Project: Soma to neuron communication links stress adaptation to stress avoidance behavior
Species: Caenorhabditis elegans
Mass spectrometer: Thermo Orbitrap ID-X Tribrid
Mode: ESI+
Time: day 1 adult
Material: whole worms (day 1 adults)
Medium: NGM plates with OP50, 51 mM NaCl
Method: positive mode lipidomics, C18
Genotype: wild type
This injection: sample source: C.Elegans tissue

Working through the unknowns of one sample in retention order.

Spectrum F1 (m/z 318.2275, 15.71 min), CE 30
- top (>50%): 99.044 [C5H7O2+] / 113.060 [C6H9O2+] / 97.064 [C6H9O+] / 285.179 / 157.086 [C8H13O3+]
Best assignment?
Best ion formula, uncertain: C16H32NO5+. This scan alone may not settle the call. Confidence 0.70. The spectrum may be mixed.

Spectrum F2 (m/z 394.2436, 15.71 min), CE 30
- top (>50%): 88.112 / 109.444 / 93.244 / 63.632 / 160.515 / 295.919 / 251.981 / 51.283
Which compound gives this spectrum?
Best ion formula, uncertain: C18H36NO8+. Another ion of the same compound would help confirm this. Much of the strong signal is not assigned to this ion. The spectrum may be mixed.

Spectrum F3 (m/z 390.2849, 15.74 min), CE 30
- top (>50%): 149.023 [C8H5O3+]
- high (15-50%): 71.085 [C5H11+]
- mid (4-15%): 167.034 [C8H7O4+] / 88.112 [C5H14N+] / 57.070 [C4H9+]
- low (<4%): 263.270
Identity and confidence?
Best ion formula, uncertain: C20H40NO6+. Another ion of the same compound would help confirm this. Confidence 0.81. The spectrum may be mixed.

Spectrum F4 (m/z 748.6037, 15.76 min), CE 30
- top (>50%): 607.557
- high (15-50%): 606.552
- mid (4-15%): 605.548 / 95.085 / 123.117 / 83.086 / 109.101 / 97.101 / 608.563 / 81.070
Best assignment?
Likely the lipid PE-Cer 39:1;O3 (C41H83N2O7P, [M+H]+). What was isolated is the M+1 isotope of that ion. Confidence 0.88. The spectrum may be mixed.

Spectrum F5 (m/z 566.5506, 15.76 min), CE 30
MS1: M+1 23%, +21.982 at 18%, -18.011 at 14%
- top (>50%): 250.253 [C17H32N+]
- high (15-50%): 71.429 / 62.931 / 69.438
What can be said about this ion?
A weak lead: Cer 36:1;O2, C36H71NO3, [M+H]+. This scan alone may not settle the call. Confidence 0.67.

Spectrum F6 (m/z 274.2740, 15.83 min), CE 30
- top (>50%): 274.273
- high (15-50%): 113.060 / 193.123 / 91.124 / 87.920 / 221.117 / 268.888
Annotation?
Best ion formula, uncertain: C16H36NO2+. The spectrum may be mixed.

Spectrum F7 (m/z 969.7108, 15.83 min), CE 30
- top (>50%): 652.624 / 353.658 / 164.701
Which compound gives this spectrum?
Composition C50H102N2O13P+; not identified further. This scan alone may not settle the call. Much of the strong signal is not assigned to this ion.

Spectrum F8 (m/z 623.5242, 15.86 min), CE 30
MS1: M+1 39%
- top (>50%): 111.044 [C6H7O2+]
- high (15-50%): 109.102 [C8H13+]
- mid (4-15%): 95.085 [C7H11+] / 375.900 / 71.086 [C5H11+] / 401.792 / 587.512 / 193.872 / 349.117
What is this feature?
C38H71O6+; most likely C38H70O6 as [M+H]+. No structure assigned. Confidence 0.70.
Chance of each structure: CCCCCCCCCCCCCCCC(=O)OC1COC2C(OC(=O)CCCCCCCCCCCCCCC)COC12 as [M+H]+ (46%) | CC(C)CCCCCCCCCCCCC(=O)OC(CO)C1OCC(O)C1OC(=O)CCCCCCCCCCCCC(C)C as [M+H-H2O]+ (10%) | CCCCCCCCCCCCCCCC(=O)OC(CO)C1OCC(O)C1OC(=O)CCCCCCCCCCCCCCC as [M+H-H2O]+ (8%) | none of these (36%)

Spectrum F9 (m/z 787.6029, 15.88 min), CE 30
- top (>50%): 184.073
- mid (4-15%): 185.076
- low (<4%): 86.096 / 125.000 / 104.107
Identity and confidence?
Composition C44H85NO8P+; not identified further. What was isolated is the M+1 isotope of that ion. Confidence 0.98. The spectrum may be mixed.

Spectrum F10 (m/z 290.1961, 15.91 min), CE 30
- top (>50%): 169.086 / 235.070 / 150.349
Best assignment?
Best ion formula, uncertain: C14H28NO5+. This scan alone may not settle the call. Much of the strong signal is not assigned to this ion. The spectrum may be mixed.

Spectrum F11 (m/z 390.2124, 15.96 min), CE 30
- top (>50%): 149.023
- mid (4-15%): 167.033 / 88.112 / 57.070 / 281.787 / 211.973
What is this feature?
Small ions: 167.033 C8H7O4+, 88.112 C5H14N+, 57.070 C4H9+. The spectrum may be mixed.

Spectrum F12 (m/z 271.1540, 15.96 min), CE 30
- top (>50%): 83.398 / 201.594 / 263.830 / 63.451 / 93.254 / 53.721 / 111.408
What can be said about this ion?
Best ion formula, uncertain: C14H23O5+. Another ion of the same compound would help confirm this. Much of the strong signal is not assigned to this ion. The spectrum may be mixed.

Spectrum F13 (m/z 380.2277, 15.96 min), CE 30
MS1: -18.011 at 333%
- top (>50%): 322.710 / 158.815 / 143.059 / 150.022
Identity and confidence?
Best ion formula, uncertain: C17H34NO8+. Another ion of the same compound would help confirm this. Much of the strong signal is not assigned to this ion.

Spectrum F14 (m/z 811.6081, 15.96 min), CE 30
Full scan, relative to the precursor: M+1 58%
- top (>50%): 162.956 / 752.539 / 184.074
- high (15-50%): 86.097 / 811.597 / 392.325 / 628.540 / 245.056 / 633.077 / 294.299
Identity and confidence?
Best ion formula, uncertain: C44H89KN2O6P+. Another ion of the same compound would help confirm this.

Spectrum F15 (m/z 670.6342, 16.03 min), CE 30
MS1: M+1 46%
- top (>50%): 113.059 [C6H9O2+]
- high (15-50%): 97.101 [C7H13+] / 173.081 [C8H13O4+] / 95.085 [C7H11+] / 111.118 / 464.403 / 505.537
What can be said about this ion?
Best ion formula, uncertain: C41H84NO5+. Confidence 0.66.

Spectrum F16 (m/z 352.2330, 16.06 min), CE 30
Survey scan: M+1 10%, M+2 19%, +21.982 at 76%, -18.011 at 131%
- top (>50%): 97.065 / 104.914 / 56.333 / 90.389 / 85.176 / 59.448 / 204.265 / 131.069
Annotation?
Composition C16H34NO7+; not identified further. Another ion of the same compound would help confirm this. Much of the strong signal is not assigned to this ion.

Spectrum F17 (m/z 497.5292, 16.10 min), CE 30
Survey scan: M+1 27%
- top (>50%): 97.101 [C7H13+] / 111.117 [C8H15+]
- high (15-50%): 83.085 [C6H11+] / 468.366 / 57.070 [C4H9+] / 71.086 [C5H11+] / 191.943 / 155.877
Which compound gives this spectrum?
Best ion formula, uncertain: C33H69O2+. Confidence 0.64.
Chance of each structure for C33H68O2 [M+H]+: tritriacontane-1,33-diol, OCCCCCCCCCCCCCCCCCCCCCCCCCCCCCCCCCO (9%) | CCCCCCCCCCCCCCCC(O)CCCCCCCCCCCCCCCCCO (in silico) (5%) | none of these (86%)

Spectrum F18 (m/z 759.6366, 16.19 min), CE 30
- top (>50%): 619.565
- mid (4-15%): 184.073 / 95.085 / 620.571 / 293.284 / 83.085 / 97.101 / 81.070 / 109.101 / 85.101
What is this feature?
Best ion formula, uncertain: C43H88N2O6P+. The spectrum may be mixed.

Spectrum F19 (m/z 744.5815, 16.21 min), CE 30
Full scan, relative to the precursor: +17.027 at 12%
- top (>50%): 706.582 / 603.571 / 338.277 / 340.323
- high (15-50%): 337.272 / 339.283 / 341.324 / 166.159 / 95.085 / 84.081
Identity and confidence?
Best ion formula, uncertain: C42H81NO7P+. What was isolated is the M+2 isotope of that ion.

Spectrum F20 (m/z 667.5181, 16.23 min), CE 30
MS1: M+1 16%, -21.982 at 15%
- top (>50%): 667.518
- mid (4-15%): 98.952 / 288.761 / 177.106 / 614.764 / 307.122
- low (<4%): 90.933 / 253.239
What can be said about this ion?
Best ion formula, uncertain: C41H70NaO5+. What was isolated is the M+2 isotope of that ion.

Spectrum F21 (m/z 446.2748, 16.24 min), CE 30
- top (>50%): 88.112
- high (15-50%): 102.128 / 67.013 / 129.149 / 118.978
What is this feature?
Small ions: 102.128 C6H16N+, 88.112 C5H14N+. Formula candidates: C22H40NO8+ 0.54. The spectrum may be mixed.

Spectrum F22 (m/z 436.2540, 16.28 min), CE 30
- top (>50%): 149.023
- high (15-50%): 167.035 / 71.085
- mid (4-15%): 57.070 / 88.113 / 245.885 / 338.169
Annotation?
Small ions: 71.085 C5H11+, 57.070 C4H9+. The spectrum may be mixed.

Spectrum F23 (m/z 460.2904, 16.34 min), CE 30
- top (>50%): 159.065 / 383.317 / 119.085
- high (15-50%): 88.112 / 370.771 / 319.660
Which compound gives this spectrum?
Small ions: 119.085 C9H11+, 88.112 C5H14N+. The spectrum may be mixed.

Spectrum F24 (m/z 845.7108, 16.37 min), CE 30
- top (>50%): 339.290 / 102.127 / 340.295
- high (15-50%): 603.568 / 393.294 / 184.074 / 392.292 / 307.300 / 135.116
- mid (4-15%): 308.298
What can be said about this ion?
Small ions: 135.116 C10H15+, 102.127 C6H16N+. The spectrum may be mixed.

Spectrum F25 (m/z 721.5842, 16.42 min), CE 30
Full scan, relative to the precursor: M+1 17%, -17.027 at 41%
- top (>50%): 580.565 [C37H74NO3+] / 85.101 [C6H13+] / 579.564
- high (15-50%): 578.562
What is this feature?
A weak lead: PE O-34:1, C39H78NO7P, [M+NH4]+. Another ion of the same compound would help confirm this. Confidence 0.55.

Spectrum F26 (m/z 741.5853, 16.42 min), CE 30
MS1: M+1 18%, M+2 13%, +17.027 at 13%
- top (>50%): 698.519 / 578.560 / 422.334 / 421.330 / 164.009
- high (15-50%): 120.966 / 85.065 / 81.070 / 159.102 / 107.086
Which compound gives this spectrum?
Small ions: 107.086 C8H11+, 85.065 C5H9O+, 81.070 C6H9+.

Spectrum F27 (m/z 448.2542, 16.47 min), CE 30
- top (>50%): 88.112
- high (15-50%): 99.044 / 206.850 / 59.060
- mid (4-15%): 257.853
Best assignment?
Small ions: 99.044 C5H7O2+, 88.112 C5H14N+, 59.060 C2H7N2+. The spectrum may be mixed.

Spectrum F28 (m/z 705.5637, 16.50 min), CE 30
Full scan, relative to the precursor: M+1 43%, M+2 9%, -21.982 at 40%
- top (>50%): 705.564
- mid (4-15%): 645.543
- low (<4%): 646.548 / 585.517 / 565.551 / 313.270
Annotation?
C41H78NaO7+; most likely C41H78O7 as [M+Na]+. No structure assigned. Another ion of the same compound would help confirm this. Confidence 0.86.

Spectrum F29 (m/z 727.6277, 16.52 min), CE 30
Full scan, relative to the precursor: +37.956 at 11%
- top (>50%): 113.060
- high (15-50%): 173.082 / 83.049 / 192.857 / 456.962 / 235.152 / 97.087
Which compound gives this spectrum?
Small ions: 173.082 C9H9N4+, 113.060 C6H9O2+, 83.049 C5H7O+.

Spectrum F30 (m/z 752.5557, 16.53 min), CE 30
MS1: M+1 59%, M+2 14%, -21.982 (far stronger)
- top (>50%): 709.514 [C39H75NaO7P+ (C2H5N lost)] / 164.008 [C2H8NNaO4P+] / 120.966
- high (15-50%): 250.253 [C17H32N+] / 307.299 [C21H39O+] / 752.552 [precursor] / 589.555 [C39H73O3+] / 441.237 [C21H39NaO6P+] / 611.539
- mid (4-15%): 145.998 [C2H6NNaO3P+]
Which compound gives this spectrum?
Likely the lipid PE O-36:2 (C41H80NO7P, [M+Na]+). Another ion of the same compound would help confirm this. Confidence 0.86.

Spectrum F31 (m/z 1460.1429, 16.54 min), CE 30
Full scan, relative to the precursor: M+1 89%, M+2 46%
- top (>50%): 339.289 [C21H39O3+]
- high (15-50%): 340.293 / 392.292 [C20H43NO4P+]
- mid (4-15%): 393.297 / 307.300 [C21H39O+] / 589.555 / 590.558 / 294.315 [C20H40N+] / 308.301
- low (<4%): 265.253
Best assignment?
Likely the lipid PE O-36:2 (C41H80NO7P, [2M+H]+). Another ion of the same compound would help confirm this. Confidence 0.86.

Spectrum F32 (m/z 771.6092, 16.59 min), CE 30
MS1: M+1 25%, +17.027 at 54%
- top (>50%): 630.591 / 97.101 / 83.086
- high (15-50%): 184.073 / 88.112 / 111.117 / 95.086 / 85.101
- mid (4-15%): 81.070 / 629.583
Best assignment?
Best ion formula, uncertain: C44H85NO7P+. What was isolated is the M+1 isotope of that ion. Confidence 0.74.

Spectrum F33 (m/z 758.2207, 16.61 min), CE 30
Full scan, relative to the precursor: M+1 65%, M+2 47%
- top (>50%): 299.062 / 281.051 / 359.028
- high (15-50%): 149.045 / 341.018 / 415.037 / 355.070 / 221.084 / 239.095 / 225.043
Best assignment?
Small ions: 149.045 C5H9O5+.

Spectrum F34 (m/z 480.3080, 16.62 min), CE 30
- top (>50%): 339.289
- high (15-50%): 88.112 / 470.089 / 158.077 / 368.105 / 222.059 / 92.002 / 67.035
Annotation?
Losses from the precursor: C2H8NO4P to 339.289. Small ions: 88.112 C5H14N+. The spectrum may be mixed.
